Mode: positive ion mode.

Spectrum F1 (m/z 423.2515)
**VERY STRONG** 180.9880 [C4H6O6P+]
**STRONG** 237.0518 [C8H14O6P+]
**MEDIUM** 423.2509 [C20H40O7P+ precursor] 367.1887 [C16H32O7P+ loss of C4H8] 349.1782 [C16H30O6P+ loss of C4H10O] 311.1254 [C12H24O7P+] 293.1150 [C12H22O6P+] 198.9991 [C4H8O7P+] 162.9766
**WEAK** 421.3531 368.1930 255.0624 [C8H16O7P+] 239.1480 238.0545 181.9915 152.9929 [C3H6O5P+] 134.9809 133.0826
[M+H]+ of C20H39O7P, probably dibutyl 2-dibutoxyphosphorylbutanedioate, CCCCOC(=O)CC(C(=O)OCCCC)P(=O)(OCCCC)OCCCC. Confidence 0.76. It comes off at 4.9 min.
Structure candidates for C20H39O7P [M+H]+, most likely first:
- dibutyl 2-dibutoxyphosphorylbutanedioate, CCCCOC(=O)CC(C(=O)OCCCC)P(=O)(OCCCC)OCCCC, p=76%
- something else, p=24%

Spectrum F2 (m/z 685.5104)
**VERY STRONG** 685.5088 [C35H73O12+ precursor] 133.0827
**STRONG** 177.1103 [C8H17O4+] 89.0548
**MEDIUM** 503.3010 [C22H47O12+] 315.2888 [C19H39O3+] 271.2617 [C17H35O2+] 227.2365 [C15H31O+] 221.1386 [C10H21O5+] 183.2095 [C13H27+] 117.0870 85.0958
**WEAK** 385.1777 353.2128 316.2908 265.1605 175.0945 [C8H15O4+] 134.0859
Ion C35H73O12+, likely [M+H]+ of C35H72O12; structure open. A better scan would help confirm this. Confidence 0.71. It comes off at 4.9 min.
Structure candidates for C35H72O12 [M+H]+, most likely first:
- CCCCCCCCCCCCCOCCOCCOCCOCCOCCOCCOCCOCCOCCOCCOCCO, p=25%
- something else, p=75%

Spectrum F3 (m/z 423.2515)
**VERY STRONG** 180.9880 [C4H6O6P+]
**STRONG** 237.0512 [C8H14O6P+]
**MEDIUM** 423.2498 [C20H40O7P+ precursor] 421.3526 367.1891 [C16H32O7P+ loss of C4H8] 349.1784 [C16H30O6P+ loss of C4H10O] 311.1252 [C12H24O7P+] 293.1155 [C12H22O6P+] 239.1482 198.9989 [C4H8O7P+] 133.0831
**WEAK** 368.1911 255.0610 [C8H16O7P+] 181.9916 177.1103 [C8H17O4+] 162.9771 [C4H4O5P+] 152.9923 89.0549
[M+H]+ of C20H39O7P, probably dibutyl 2-dibutoxyphosphorylbutanedioate, CCCCOC(=O)CC(C(=O)OCCCC)P(=O)(OCCCC)OCCCC. Confidence 0.75. It comes off at 5.0 min.
Structure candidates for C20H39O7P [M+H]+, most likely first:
- dibutyl 2-dibutoxyphosphorylbutanedioate, CCCCOC(=O)CC(C(=O)OCCCC)P(=O)(OCCCC)OCCCC, p=75%
- something else, p=25%

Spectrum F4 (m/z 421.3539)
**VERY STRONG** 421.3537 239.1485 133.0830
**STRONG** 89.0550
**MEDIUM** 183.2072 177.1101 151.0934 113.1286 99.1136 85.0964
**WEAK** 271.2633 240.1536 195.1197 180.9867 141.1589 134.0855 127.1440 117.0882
Tentative composition C23H49O6+. A better scan would help confirm this. It comes off at 5.0 min.

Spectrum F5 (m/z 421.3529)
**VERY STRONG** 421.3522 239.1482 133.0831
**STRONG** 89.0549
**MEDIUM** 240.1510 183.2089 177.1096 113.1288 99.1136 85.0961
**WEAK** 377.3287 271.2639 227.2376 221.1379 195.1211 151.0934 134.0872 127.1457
The ion is C23H49O6+. A better scan would help confirm this. It comes off at 5.0 min.

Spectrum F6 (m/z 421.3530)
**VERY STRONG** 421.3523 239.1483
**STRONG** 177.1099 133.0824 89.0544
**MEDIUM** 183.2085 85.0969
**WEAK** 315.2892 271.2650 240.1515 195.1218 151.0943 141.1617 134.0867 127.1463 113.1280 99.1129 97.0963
The ion is C23H49O6+. A better scan would help confirm this. It comes off at 5.0 min.

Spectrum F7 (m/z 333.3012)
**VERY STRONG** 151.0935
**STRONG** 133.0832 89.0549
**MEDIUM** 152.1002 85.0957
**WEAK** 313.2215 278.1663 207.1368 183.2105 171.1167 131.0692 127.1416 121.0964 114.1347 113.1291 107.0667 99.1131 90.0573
Tentative composition C19H41O4+. A better scan would help confirm this. Some main peaks are unassigned, so the spectrum may be mixed. It comes off at 5.0 min.

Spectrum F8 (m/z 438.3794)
**VERY STRONG** 421.3542 [C23H49O6+ loss of NH3]
**STRONG** 239.1473 [C10H23O6+] 133.0831
**MEDIUM** 438.3792 [C23H52NO6+ precursor] 422.3541 177.1110 89.0538
**WEAK** 423.3593 402.3137 377.3254 [C21H45O5+ loss of C2H7NO] 195.1284 183.2062 151.0945 134.0860 127.1459 [C9H19+] 113.1277 99.1117 90.0610
Ion C23H52NO6+, likely [M+NH4]+ of C23H48O6; structure open. A better scan would help confirm this. Confidence 0.72. It comes off at 5.1 min.
Structure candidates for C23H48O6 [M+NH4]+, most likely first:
- 2-[2-[2-[2-(2-tridecoxyethoxy)ethoxy]ethoxy]ethoxy]ethanol, CCCCCCCCCCCCCOCCOCCOCCOCCOCCO, p=10%
- CC(C)CCCCCCCCCCOCCOCCOCCOCCOCCO, p=3%
- something else, p=87%

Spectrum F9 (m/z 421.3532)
**VERY STRONG** 421.3524 [C23H49O6+ precursor] 239.1484 [C10H23O6+] 133.0831
**STRONG** 89.0553
**MEDIUM** 195.1227 [C8H19O5+] 183.2092 [C13H27+] 177.1105 151.0927
**WEAK** 315.2833 271.2625 [C17H35O2+] 240.1519 221.1374 178.1128 134.0883 113.1291 99.1106 90.0585 85.0956
Ion C23H49O6+, likely [M+H]+ of C23H48O6; structure open. A better scan would help confirm this. Confidence 0.85. It comes off at 5.1 min.
Structure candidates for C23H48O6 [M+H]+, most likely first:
- 2-[2-[2-[2-(2-tridecoxyethoxy)ethoxy]ethoxy]ethoxy]ethanol, CCCCCCCCCCCCCOCCOCCOCCOCCOCCO, p=32%
- CCCCCCCC(CCCCC)OCCOCCOCCOCCOCCO, p=4%
- CCCCCCCCC(CCCC)OCCOCCOCCOCCOCCO, p=4%
- something else, p=60%

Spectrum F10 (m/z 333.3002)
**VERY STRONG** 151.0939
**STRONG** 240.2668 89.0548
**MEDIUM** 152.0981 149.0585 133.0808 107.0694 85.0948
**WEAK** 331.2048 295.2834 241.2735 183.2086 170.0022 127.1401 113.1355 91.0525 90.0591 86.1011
Tentative composition C19H41O4+. A better scan would help confirm this. It comes off at 5.1 min.

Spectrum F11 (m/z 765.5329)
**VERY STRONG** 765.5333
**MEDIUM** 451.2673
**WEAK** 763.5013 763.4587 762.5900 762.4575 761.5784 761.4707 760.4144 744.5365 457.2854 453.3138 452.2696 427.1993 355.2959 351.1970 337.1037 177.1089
Tentative composition C42H79NaO8P+. This ion alone may not settle the call. It comes off at 5.1 min.

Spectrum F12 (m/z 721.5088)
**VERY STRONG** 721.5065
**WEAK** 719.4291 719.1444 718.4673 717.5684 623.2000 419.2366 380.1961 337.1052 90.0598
Tentative composition C36H74NaO12+. This ion alone may not settle the call. It comes off at 5.1 min.

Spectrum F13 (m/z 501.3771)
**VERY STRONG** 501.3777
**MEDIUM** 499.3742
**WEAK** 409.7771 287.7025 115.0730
Tentative composition C26H54NaO7+. This ion alone may not settle the call. It comes off at 5.1 min.

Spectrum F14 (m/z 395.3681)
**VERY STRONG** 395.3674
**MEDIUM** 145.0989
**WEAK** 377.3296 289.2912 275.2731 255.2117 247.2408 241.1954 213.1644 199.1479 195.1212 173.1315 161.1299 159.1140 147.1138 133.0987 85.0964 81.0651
Tentative composition C29H47+. A better scan would help confirm this. It comes off at 5.1 min.

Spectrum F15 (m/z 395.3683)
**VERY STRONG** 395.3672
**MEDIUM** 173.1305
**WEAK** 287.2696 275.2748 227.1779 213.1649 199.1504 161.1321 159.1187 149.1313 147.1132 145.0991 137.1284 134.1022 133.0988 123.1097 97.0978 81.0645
Tentative composition C29H47+. It comes off at 5.2 min.

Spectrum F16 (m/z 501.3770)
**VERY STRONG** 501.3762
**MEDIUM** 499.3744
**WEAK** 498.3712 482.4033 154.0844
Tentative composition C26H54NaO7+. This ion alone may not settle the call. It comes off at 5.2 min.

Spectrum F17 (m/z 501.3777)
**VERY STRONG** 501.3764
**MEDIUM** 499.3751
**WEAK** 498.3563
Tentative composition C26H54NaO7+. This ion alone may not settle the call. It comes off at 5.2 min.

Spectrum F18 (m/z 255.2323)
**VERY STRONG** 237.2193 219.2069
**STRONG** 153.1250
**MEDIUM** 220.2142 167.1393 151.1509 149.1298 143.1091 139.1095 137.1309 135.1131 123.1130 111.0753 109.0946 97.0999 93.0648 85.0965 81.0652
The ion is C16H31O2+. Some main peaks are unassigned, so the spectrum may be mixed. It comes off at 5.2 min.

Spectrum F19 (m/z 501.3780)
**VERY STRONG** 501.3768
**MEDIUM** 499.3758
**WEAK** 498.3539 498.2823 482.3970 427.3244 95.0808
Tentative composition C26H54NaO7+. This ion alone may not settle the call. It comes off at 5.2 min.

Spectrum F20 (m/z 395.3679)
**VERY STRONG** 395.3679 [C29H47+ precursor]
**MEDIUM** 145.0983
**WEAK** 301.2897 [C22H37+ loss of C7H10] 275.2729 [C20H35+] 255.2106 [C19H27+] 241.1930 [C18H25+] 213.1640 [C16H21+] 199.1460 [C15H19+] 187.1465 [C14H19+] 185.1300 [C14H17+] 173.1295 161.1310 [C12H17+] 159.1148 [C12H15+] 157.0990 [C12H13+] 147.1143 133.0989 [C10H13+] 85.0960 81.0647
Tentative composition C29H47+. Class: Steroids and steroid derivatives. Confidence 0.88. It comes off at 5.2 min.
Structure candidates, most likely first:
- Ikshusterol, CCC(CCC(C)C1CCC2C3C(O)C=C4CC(O)CCC4(C)C3CCC12C)C(C)C as [M+H-2H2O]+, p=19%
- Stigmast-4-ene-3,6-diol, CCC(CCC(C)C1CCC2C3CC(O)C4=CC(O)CCC4(C)C3CCC12C)C(C)C as [M+H-2H2O]+, p=4%
- CCC(CCC(C)C1CCC2C3C=CC4=CC=CCC4(C)C3CCC12C)C(C)C as [M+H]+, p=4%
- something else, p=73%

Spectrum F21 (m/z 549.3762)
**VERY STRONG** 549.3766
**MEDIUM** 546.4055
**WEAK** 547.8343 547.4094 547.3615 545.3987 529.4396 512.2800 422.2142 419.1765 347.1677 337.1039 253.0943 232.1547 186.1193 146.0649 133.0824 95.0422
Tentative composition C32H53O7+. A better scan would help confirm this. It comes off at 5.2 min.

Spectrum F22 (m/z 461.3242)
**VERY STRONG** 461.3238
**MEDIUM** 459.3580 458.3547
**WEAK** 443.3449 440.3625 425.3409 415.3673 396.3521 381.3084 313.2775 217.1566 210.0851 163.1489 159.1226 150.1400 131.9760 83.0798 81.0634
Tentative composition C28H45O5+. A better scan would help confirm this. It comes off at 5.2 min.

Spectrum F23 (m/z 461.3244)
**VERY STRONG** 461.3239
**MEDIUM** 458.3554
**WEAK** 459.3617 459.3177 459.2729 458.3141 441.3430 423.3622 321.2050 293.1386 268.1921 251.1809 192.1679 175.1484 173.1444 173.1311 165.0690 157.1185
Tentative composition C28H45O5+. A better scan would help confirm this. It comes off at 5.3 min.

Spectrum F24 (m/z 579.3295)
**VERY STRONG** 262.9946
**STRONG** 579.3304 [C28H52O10P+ precursor] 449.1963 [C20H34O9P+] 234.9994 180.9877 [C4H6O6P+]
**MEDIUM** 577.3713 523.2676 [C24H44O10P+ loss of C4H8] 505.2545 [C24H42O9P+ loss of C4H10O] 450.1986 393.1309 [C16H26O9P+] 375.1193 319.0573 244.9828 [C8H6O7P+] 237.0514
**WEAK** 506.2594 293.1173 [C19H17O3+] 263.9957 216.9867 [C7H6O6P+]
Tentative composition C28H52O10P+. Confidence 0.67. It comes off at 5.3 min.

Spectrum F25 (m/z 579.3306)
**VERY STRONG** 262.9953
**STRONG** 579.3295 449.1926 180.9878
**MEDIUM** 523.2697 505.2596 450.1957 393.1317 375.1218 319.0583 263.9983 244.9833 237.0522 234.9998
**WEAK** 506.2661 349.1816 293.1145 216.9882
Tentative composition C28H52O10P+. It comes off at 5.3 min.

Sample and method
Organism or sample type: Homo sapiens
Instrument: maXis
Study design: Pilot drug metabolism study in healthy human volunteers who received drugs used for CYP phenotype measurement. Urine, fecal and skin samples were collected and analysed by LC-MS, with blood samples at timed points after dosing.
Run details: material: skin; clinical group: healthy
Title: DrugMetabolism
